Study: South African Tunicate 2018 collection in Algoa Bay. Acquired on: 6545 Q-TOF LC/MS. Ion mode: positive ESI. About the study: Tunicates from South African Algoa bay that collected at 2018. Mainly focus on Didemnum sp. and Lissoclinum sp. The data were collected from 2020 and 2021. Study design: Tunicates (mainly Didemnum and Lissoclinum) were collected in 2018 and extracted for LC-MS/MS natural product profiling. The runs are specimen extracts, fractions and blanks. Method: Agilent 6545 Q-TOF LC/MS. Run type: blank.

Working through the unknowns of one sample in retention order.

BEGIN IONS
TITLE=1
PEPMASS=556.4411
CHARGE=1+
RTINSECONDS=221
55.0545 124 C4H7+
57.0707 999 C4H9+
59.0501 272 C3H7O+
71.0842 142
73.0640 117 C4H9O+
89.0621 234
95.0872 63
178.0080 51
304.7726 80
361.8762 53
END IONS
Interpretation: Tentatively Octaethylene glycol monododecyl ether, CCCCCCCCCCCCOCCOCCOCCOCCOCCOCCOCCOCCO or a related isomer (C28H58O9, [M+NH4]+). A better scan would help confirm this. Estimated probability 0.60.
Structure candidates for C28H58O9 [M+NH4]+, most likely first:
  Octaethylene glycol monododecyl ether, CCCCCCCCCCCCOCCOCCOCCOCCOCCOCCOCCOCCO 60%
  CC(C)CC(C)CC(CC(C)C)OCCOCCOCCOCCOCCOCCOCCOCCO 3%
  none of these 37%

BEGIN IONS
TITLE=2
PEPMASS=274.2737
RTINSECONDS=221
57.0688 183
71.0848 180 C5H11+
85.1004 160 C6H13+ (C10H23NO2 lost)
88.0766 319 C4H10NO+ (C12H26O lost)
106.0860 248 C4H12NO2+ (C12H24 lost)
110.1046 195
190.0794 146
212.2361 639 C14H30N+ (C2H6O2 lost)
230.8890 187
274.2741 999 precursor
END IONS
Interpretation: C16H36NO2+; most likely C16H35NO2 as [M+H]+. No structure assigned. Estimated probability 0.80.
Structure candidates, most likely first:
  Lauryldiethanolamine, CCCCCCCCCCCCN(CCO)CCO as [M+H]+ 30%
  Palmitic acid, CCCCCCCCCCCCCCCC(=O)O as [M+NH4]+ 11%
  none of these 59%

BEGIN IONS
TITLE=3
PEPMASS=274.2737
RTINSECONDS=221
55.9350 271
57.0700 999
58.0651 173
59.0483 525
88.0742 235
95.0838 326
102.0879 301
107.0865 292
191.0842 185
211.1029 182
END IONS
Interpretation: C16H36NO2+; most likely C16H35NO2 as [M+H]+. No structure assigned.

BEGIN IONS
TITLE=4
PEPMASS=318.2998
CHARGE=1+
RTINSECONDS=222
55.0549 999 C4H7+
57.0695 493 C4H9+
81.0691 483 C6H9+
91.0535 360 C7H7+
98.9756 249
142.0773 378
220.8515 269
226.8875 242
244.8992 308
248.8253 175
END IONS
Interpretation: Ion formula probably C18H40NO3+. Estimated probability 0.61.

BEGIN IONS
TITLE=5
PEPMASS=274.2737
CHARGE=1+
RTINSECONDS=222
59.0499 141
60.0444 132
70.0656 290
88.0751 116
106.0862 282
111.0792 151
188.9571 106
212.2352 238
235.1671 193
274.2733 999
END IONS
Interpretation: The ion is C16H36NO2+.

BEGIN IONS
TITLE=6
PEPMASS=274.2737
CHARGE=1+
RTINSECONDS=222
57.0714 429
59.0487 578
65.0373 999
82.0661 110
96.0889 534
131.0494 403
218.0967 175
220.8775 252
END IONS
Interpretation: Ion formula probably C16H36NO2+.

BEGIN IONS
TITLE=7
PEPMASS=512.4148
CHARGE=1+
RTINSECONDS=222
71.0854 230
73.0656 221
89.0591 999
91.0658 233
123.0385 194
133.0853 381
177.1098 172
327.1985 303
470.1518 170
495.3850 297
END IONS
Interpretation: C26H58NO8+; most likely C26H54O8 as [M+NH4]+. No structure assigned.

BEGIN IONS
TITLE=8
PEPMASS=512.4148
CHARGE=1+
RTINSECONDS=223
57.0707 999 C4H9+
58.9618 411
71.0856 751 C5H11+
85.1020 449 C6H13+
89.0601 700 C4H9O2+
90.0628 161
94.0661 207
111.1175 255 C8H15+
135.0889 250
155.0617 334
END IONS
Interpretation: Ion formula probably C26H58NO8+. Estimated probability 0.74.

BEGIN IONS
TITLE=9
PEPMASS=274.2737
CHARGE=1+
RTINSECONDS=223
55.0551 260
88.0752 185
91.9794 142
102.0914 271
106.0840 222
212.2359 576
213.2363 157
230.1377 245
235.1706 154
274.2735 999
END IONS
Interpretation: Ion formula probably C16H36NO2+.

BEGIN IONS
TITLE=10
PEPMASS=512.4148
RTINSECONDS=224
57.0705 144 C4H9+
89.0589 999 C4H9O2+
121.0497 139 C4H9O4+
133.0860 596 C6H13O3+
134.0887 132
221.1384 146 C10H21O5+
225.1066 131
257.2496 139
327.2005 156 C14H31O8+ (C12H27N lost)
468.1494 123
END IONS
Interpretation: Ion formula probably C26H58NO8+. Estimated probability 0.57.
Structure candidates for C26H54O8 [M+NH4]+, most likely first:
  Dodecylheptaglycol, CCCCCCCCCCCCOCCOCCOCCOCCOCCOCCOCCO 38%
  none of these 62%

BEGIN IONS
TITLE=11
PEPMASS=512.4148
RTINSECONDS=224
57.0696 576 C4H9+
73.0640 791 C4H9O+
83.0858 191 C6H11+
85.0998 640
87.0442 999 C4H7O2+
89.0596 972 C4H9O2+
135.0427 333
177.0081 180
197.0802 276 C10H13O4+
312.2928 326
END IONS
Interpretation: C26H58NO8+; most likely C26H54O8 as [M+NH4]+. No structure assigned. Estimated probability 0.74.
Structure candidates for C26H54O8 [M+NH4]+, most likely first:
  Dodecylheptaglycol, CCCCCCCCCCCCOCCOCCOCCOCCOCCOCCOCCO 46%
  none of these 54%

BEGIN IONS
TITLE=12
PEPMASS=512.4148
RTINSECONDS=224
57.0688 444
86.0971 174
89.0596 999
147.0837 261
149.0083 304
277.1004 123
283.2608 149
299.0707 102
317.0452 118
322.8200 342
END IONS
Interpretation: The ion is C26H58NO8+. A better scan would help confirm this.

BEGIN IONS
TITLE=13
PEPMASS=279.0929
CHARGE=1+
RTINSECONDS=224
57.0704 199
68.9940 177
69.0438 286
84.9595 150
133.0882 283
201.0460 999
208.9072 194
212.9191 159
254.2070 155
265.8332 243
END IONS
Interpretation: Neutral losses: C6H6 to 201.0460. Fragments with one fitting formula: 69.0438 C3H5N2+, 57.0704 C4H9+. Formula: undetermined. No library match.

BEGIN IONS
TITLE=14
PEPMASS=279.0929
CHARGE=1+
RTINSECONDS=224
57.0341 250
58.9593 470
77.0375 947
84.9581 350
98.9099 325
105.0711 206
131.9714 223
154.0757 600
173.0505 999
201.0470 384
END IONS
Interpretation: [M+H]+ of C18H15OP: Triphenylphosphine oxide, O=P(c1ccccc1)(c1ccccc1)c1ccccc1.

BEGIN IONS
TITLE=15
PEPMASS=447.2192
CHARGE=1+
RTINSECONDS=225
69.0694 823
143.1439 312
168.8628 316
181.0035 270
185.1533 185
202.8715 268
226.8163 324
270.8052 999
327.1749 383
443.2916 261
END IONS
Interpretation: Fragments with one fitting formula: 143.1439 C9H19O+, 69.0694 C5H9+. Formula: undetermined. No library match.

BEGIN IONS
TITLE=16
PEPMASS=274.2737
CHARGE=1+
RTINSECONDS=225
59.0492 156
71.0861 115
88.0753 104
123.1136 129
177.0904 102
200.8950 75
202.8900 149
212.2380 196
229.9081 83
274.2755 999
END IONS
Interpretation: The ion is C16H36NO2+.

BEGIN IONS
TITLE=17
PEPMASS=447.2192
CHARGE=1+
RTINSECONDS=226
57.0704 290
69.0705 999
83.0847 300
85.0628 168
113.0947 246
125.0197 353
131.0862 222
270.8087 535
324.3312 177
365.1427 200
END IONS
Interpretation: Fragments with one fitting formula: 131.0862 C10H11+, 83.0847 C6H11+, 69.0705 C5H9+, 57.0704 C4H9+. Formula: undetermined. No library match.

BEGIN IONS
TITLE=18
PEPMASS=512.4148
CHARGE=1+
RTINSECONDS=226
57.0705 648 C4H9+
59.0493 189 C3H7O+
71.0848 185 C5H11+
72.0869 142
87.0414 115
89.0596 999 C4H9O2+
90.0627 224
121.0803 183
257.1025 181
424.3248 147 C21H46NO7+ (C5H12O lost)
END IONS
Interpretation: Tentatively Dodecylheptaglycol, CCCCCCCCCCCCOCCOCCOCCOCCOCCOCCOCCO or a related isomer (C26H54O8, [M+NH4]+). Likely class: Organooxygen compounds. A better scan would help confirm this. Estimated probability 0.58.
Structure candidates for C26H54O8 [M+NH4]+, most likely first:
  Dodecylheptaglycol, CCCCCCCCCCCCOCCOCCOCCOCCOCCOCCOCCO 58%
  none of these 42%

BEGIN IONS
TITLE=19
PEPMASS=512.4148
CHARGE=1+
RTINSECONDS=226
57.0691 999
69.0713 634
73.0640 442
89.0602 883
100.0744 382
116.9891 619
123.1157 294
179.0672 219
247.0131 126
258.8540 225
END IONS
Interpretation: C26H58NO8+; most likely C26H54O8 as [M+NH4]+. No structure assigned.

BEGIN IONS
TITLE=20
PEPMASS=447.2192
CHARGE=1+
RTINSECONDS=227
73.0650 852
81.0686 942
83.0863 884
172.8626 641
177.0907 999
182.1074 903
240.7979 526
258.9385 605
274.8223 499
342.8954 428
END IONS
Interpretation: Fragments with one fitting formula: 83.0863 C6H11+, 73.0650 C4H9O+. Formula: undetermined. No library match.

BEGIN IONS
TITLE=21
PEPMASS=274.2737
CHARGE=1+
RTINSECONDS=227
57.0700 110 C4H9+
70.0644 109 C4H8N+
71.0863 82 C5H11+
81.0339 87
87.0446 67 C4H7O2+ (C12H29N lost)
88.0751 142 C4H10NO+ (C12H26O lost)
144.8674 72
185.1308 68
212.2374 164 C14H30N+ (C2H6O2 lost)
274.2738 999 precursor
END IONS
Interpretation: C16H36NO2+; most likely C16H35NO2 as [M+H]+. No structure assigned. Estimated probability 0.87.
Structure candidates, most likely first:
  Lauryldiethanolamine, CCCCCCCCCCCCN(CCO)CCO as [M+H]+ 44%
  Palmitic acid, CCCCCCCCCCCCCCCC(=O)O as [M+NH4]+ 37%
  none of these 19%

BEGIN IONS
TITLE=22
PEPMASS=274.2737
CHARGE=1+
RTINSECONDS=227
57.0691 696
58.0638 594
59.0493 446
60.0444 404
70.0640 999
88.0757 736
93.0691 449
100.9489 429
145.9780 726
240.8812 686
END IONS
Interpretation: The ion is C16H36NO2+.

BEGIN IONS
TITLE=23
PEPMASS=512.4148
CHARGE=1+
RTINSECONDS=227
57.0694 167 C4H9+
85.1000 195
89.0592 999 C4H9O2+
114.1347 167
133.0853 422 C6H13O3+
166.0901 189
169.1933 167
177.1103 358
471.0795 168
495.3930 212
END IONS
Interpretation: C26H58NO8+; most likely C26H54O8 as [M+NH4]+. No structure assigned. Estimated probability 0.77.
Structure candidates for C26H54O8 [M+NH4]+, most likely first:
  Dodecylheptaglycol, CCCCCCCCCCCCOCCOCCOCCOCCOCCOCCOCCO 38%
  CCCCCCOCCOCCOCCOCCOCCOCCOCCOCCCCCC 12%
  none of these 50%

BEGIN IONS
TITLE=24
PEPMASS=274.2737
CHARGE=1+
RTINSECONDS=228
55.0549 896 C4H7+
59.0482 675 C3H7O+
62.0592 251 C2H8NO+
67.0534 580 C5H7+
84.0812 560 C5H10N+ (C11H26O2 lost)
88.0763 999 C4H10NO+ (C12H26O lost)
128.9580 464
146.9325 225
158.9022 418
260.1320 265
END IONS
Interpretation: The ion is C16H36NO2+. Estimated probability 0.95.
Structure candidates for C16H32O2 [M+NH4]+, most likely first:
  Palmitic acid, CCCCCCCCCCCCCCCC(=O)O 30%
  Methyl pentadecanoate, CCCCCCCCCCCCCCC(=O)OC 5%
  none of these 65%

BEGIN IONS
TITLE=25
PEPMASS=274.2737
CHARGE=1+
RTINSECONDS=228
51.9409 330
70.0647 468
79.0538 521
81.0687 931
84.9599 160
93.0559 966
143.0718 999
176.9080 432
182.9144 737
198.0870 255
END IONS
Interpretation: Ion formula probably C16H36NO2+.

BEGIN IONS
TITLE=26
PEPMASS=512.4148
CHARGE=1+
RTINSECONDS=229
57.0700 291 C4H9+
85.1003 100 C6H13+
87.0442 175 C4H7O2+
89.0597 999 C4H9O2+
90.0627 120
111.1162 109 C8H15+
133.0841 269
177.1117 226 C8H17O4+
256.0890 90
327.2030 165
END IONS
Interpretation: Tentatively Dodecylheptaglycol, CCCCCCCCCCCCOCCOCCOCCOCCOCCOCCOCCO or a related isomer (C26H54O8, [M+NH4]+). Estimated probability 0.57.
Structure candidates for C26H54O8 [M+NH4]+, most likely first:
  Dodecylheptaglycol, CCCCCCCCCCCCOCCOCCOCCOCCOCCOCCOCCO 57%
  none of these 43%

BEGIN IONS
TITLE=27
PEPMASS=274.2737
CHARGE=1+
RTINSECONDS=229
60.0519 89
71.0862 160 C5H11+
81.0703 126 C6H9+ (C10H27NO2 lost)
87.0433 148 C4H7O2+ (C12H29N lost)
88.0747 125 C4H10NO+ (C12H26O lost)
98.0967 134 C6H12N+ (C10H24O2 lost)
102.0904 89 C5H12NO+ (C11H24O lost)
212.2355 192
256.2651 131
274.2736 999 precursor
END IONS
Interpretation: The ion is C16H36NO2+. Estimated probability 0.91.
Structure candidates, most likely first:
  Palmitic acid, CCCCCCCCCCCCCCCC(=O)O as [M+NH4]+ 30%
  Lauryldiethanolamine, CCCCCCCCCCCCN(CCO)CCO as [M+H]+ 9%
  none of these 61%

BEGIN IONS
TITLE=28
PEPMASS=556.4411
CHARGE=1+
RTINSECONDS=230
57.0696 691 C4H9+
71.0854 455 C5H11+
73.0638 143 C4H9O+
85.1004 244 C6H13+
87.0424 103
89.0597 999 C4H9O2+
90.0623 170
133.0849 176 C6H13O3+
175.0542 211
229.1393 133
END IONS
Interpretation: C28H62NO9+; most likely C28H58O9 as [M+NH4]+. No structure assigned. A better scan would help confirm this. Estimated probability 0.93.
Structure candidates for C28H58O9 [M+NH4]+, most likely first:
  Octaethylene glycol monododecyl ether, CCCCCCCCCCCCOCCOCCOCCOCCOCCOCCOCCOCCO 45%
  none of these 55%

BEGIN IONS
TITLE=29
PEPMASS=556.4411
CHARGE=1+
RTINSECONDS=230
57.0696 999 C4H9+
71.0860 446 C5H11+
85.1005 396 C6H13+
89.0562 78
98.9826 409
373.7213 226
375.1927 219
495.2600 55
END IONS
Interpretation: Tentatively Octaethylene glycol monododecyl ether, CCCCCCCCCCCCOCCOCCOCCOCCOCCOCCOCCOCCO or a related isomer (C28H58O9, [M+NH4]+). Likely class: Organooxygen compounds. Estimated probability 0.69.
Structure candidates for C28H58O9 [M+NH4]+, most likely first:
  Octaethylene glycol monododecyl ether, CCCCCCCCCCCCOCCOCCOCCOCCOCCOCCOCCOCCO 69%
  CCCCCCCCCCOCCOCCOCCOCCOCCOCCOCCOCCOCC 3%
  none of these 28%

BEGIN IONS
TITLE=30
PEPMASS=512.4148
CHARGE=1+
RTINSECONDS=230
57.0714 138
73.0668 140
74.0595 145
89.0596 999 C4H9O2+
97.1012 260 C7H13+
125.0246 117
133.0853 587 C6H13O3+
256.2624 131 C16H34NO+
423.7370 131
495.3844 114
END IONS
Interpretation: Tentatively Dodecylheptaglycol, CCCCCCCCCCCCOCCOCCOCCOCCOCCOCCOCCO or a related isomer (C26H54O8, [M+NH4]+). A better scan would help confirm this. Estimated probability 0.58.
Structure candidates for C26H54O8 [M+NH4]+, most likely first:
  Dodecylheptaglycol, CCCCCCCCCCCCOCCOCCOCCOCCOCCOCCOCCO 58%
  none of these 42%

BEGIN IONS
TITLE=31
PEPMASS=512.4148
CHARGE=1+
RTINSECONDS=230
57.0690 115 C4H9+
59.0494 210 C3H7O+
71.0487 187 C4H7O+
71.0843 204
85.1003 125 C6H13+
89.0602 999 C4H9O2+
179.0636 130
377.0817 139
394.8216 156
443.1860 107
END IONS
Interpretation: C26H58NO8+; most likely C26H54O8 as [M+NH4]+. No structure assigned. Estimated probability 0.74.
Structure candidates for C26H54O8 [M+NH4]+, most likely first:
  Dodecylheptaglycol, CCCCCCCCCCCCOCCOCCOCCOCCOCCOCCOCCO 46%
  CCCCCCOCCOCCOCCOCCOCCOCCOCCOCCCCCC 7%
  CCCCCCCCOCCOCCOCCOCCOCCOCCOCCOCCCC 4%
  none of these 43%

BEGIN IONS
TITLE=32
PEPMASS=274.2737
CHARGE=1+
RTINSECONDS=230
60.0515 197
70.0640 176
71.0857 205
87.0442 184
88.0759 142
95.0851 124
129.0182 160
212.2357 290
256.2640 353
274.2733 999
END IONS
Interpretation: The ion is C16H36NO2+.

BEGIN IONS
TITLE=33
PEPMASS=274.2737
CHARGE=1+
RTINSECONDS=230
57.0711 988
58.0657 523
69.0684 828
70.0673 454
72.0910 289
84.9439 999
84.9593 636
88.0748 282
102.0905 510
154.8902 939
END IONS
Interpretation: C16H36NO2+; most likely C16H35NO2 as [M+H]+. No structure assigned. Much of the strong signal is not assigned to this ion.

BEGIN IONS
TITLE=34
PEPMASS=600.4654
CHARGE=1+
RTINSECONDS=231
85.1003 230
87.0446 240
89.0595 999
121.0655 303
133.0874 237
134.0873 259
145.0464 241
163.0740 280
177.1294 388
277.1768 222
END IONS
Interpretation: Tentatively Polidocanol, CCCCCCCCCCCCOCCOCCOCCOCCOCCOCCOCCOCCOCCO or a related isomer (C30H62O10, [M+NH4]+).
